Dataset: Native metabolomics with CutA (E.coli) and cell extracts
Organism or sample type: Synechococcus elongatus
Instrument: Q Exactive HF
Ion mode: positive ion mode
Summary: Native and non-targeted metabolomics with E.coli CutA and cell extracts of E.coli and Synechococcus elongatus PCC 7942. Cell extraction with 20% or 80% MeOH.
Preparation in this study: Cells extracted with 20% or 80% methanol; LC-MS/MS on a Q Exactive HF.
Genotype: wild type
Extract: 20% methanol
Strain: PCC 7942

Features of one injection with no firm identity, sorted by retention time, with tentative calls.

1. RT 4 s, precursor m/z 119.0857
79.0546 3
91.0546 100 C7H7+
119.0856 15 C9H11+ (precursor)
Best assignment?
Ion formula probably C9H11+.
Ranked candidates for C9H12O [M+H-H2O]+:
- 2-Phenyl-2-propanol, CC(C)(O)c1ccccc1, p=30%
- none of these, p=70%

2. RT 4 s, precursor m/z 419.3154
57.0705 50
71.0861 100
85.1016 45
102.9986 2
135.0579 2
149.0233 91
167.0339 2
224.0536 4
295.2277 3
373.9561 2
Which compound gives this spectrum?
Fragments with one fitting formula: 85.1016 C6H13+, 71.0861 C5H11+.

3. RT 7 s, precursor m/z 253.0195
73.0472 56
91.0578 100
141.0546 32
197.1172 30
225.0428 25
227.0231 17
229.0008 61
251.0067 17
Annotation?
Likely iron adduct ion: FeC7H17O4S+. This scan alone may not settle the call.

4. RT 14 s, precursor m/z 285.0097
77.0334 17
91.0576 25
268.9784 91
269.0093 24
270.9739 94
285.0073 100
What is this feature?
Likely inorganic or metal-containing ion. This scan alone may not settle the call.

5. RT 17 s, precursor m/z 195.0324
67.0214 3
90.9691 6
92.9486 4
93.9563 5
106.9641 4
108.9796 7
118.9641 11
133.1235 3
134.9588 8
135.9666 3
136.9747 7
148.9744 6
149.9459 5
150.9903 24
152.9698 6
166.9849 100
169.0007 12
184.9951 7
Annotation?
Likely inorganic or metal-containing ion.

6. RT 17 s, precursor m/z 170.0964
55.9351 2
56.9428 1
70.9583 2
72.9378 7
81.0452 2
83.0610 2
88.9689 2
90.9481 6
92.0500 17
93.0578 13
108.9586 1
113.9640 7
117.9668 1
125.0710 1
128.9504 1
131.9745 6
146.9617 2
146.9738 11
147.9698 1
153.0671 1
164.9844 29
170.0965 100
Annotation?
The ion is C12H12N+. This scan alone may not settle the call.

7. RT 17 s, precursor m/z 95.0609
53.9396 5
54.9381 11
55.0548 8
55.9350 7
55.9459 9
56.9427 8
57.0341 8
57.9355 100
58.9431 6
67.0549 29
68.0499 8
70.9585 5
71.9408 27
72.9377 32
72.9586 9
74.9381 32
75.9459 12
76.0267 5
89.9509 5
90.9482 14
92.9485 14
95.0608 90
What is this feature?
Fragments with one fitting formula: 68.0499 C4H6N+.

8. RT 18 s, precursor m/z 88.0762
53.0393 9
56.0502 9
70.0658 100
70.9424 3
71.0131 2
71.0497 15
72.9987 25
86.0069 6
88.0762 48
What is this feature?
Mass differences fit NH3 to 71.0497, H2O to 70.0658.
